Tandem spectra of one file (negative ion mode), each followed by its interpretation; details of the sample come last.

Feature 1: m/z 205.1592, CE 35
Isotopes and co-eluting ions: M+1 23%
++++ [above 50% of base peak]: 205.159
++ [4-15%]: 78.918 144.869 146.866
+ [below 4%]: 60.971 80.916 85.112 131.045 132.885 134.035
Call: Ion formula probably C14H21O-. This scan alone may not settle the call. Eluted at 10.2 min.

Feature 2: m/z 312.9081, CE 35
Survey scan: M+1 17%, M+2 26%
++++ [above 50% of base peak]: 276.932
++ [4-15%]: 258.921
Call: Reads as inorganic or metal-containing ion. Eluted at 10.2 min.

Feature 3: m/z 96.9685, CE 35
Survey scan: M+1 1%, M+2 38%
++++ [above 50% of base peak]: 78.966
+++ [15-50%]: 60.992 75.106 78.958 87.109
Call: Reads as inorganic or metal-containing ion. This scan alone may not settle the call. Eluted at 10.2 min.

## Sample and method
Acquired on: Q Exactive
Dose: 90 nM
Treatment: 13C7,15N-labelled homarine
Method: HILIC negative mode DDA
Material: marine particulate matter on filter
Time: 24 hours
Latitude and longitude as deposited: 48.15 N, 123.01 W
Setting: Puget Sound seawater, 8 m depth, summer
Project: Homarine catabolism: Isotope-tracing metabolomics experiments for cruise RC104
